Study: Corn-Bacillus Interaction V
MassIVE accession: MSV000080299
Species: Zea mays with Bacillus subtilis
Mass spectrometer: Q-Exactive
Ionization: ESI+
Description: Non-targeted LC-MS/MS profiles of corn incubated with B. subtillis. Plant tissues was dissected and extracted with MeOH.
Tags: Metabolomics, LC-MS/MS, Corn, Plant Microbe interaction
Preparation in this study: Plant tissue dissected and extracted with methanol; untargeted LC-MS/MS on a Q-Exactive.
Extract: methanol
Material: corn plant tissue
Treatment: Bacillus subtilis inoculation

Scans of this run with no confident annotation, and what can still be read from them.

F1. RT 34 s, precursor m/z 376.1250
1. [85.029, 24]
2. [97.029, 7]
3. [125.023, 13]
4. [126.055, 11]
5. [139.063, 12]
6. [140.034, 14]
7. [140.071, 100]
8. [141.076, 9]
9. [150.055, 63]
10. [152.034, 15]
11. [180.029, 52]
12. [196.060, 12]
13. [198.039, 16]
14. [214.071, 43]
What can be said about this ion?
Tentative composition C15H22NO10+.
Peak assignments: 85.029 C4H5O2+; 125.023 C6H5O3+; 126.055 C6H8NO2+; 139.063 C7H9NO2+•; 140.034 C6H6NO3+; 140.071 C7H10NO2+; 150.055 C8H8NO2+; 152.034 C7H6NO3+; 180.029 C8H6NO4+; 196.060 C9H10NO4+; 198.039 C8H8NO5+; 214.071 C9H12NO5+

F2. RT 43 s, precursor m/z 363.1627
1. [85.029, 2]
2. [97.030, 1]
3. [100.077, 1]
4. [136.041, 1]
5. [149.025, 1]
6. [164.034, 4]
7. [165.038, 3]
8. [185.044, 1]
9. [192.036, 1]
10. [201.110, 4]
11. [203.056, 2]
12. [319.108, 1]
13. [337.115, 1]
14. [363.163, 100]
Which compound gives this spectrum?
Neutral losses: C6H10O5 to 201.110. Low-mass fragments fit 85.029 C4H5O2+. No confident formula. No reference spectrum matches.

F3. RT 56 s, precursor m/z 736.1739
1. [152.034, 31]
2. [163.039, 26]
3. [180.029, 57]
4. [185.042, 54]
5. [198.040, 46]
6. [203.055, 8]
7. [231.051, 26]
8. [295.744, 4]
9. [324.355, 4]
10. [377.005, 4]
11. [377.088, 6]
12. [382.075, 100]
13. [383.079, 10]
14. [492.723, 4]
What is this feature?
Ranked ion formulas (unconfirmed): C23H39NNaO24+ 0.15. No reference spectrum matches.

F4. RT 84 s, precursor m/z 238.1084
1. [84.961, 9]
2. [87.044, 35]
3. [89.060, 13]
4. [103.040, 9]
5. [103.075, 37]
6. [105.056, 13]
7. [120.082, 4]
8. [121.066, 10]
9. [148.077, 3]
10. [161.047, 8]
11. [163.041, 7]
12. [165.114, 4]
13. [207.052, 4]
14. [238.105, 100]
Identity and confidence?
Low-mass fragments fit 120.082 C8H10N+, 89.060 C4H9O2+, 87.044 C4H7O2+. Often a marker: 89.060 (polyethylene glycol unit); isomers are possible. Ranked ion formulas (unconfirmed): C12H16NO4+ 0.27. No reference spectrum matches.

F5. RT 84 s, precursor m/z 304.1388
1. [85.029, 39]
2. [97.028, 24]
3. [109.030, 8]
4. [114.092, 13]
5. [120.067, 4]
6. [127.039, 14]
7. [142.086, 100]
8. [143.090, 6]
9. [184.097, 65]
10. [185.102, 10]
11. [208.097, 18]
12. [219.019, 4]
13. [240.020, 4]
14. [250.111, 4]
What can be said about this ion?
Likely formula C13H21NO7 ([M+H]+, ion C13H22NO7+).
Peak assignments: 85.029 C4H5O2+; 97.028 C5H5O2+; 114.092 C6H12NO+; 127.039 C6H7O3+; 142.086 C7H12NO2+; 184.097 C9H14NO3+; 208.097 C11H14NO3+

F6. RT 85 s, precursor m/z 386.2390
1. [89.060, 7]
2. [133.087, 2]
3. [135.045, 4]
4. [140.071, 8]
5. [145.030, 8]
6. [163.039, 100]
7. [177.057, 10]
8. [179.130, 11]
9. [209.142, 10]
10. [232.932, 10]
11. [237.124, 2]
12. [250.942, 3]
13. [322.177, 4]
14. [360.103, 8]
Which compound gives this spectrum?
Low-mass fragments fit 140.071 C7H10NO2+, 89.060 C4H9O2+. No confident formula. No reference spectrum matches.

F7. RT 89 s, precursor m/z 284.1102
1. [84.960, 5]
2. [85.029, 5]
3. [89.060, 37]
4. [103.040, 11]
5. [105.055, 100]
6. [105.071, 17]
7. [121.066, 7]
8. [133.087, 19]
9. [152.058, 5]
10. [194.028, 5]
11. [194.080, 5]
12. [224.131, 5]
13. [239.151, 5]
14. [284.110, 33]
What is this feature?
Low-mass fragments fit 105.055 C4H9O3+, 103.040 C4H7O3+, 89.060 C4H9O2+, 85.029 C4H5O2+. Often a marker: 89.060 (polyethylene glycol unit); isomers are possible. No confident formula. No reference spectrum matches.

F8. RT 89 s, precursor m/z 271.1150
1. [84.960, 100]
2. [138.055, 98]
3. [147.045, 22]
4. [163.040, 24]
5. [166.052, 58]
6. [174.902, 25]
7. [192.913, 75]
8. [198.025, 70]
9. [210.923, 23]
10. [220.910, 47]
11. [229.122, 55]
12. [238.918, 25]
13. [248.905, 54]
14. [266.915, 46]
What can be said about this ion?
No confident formula. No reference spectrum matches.
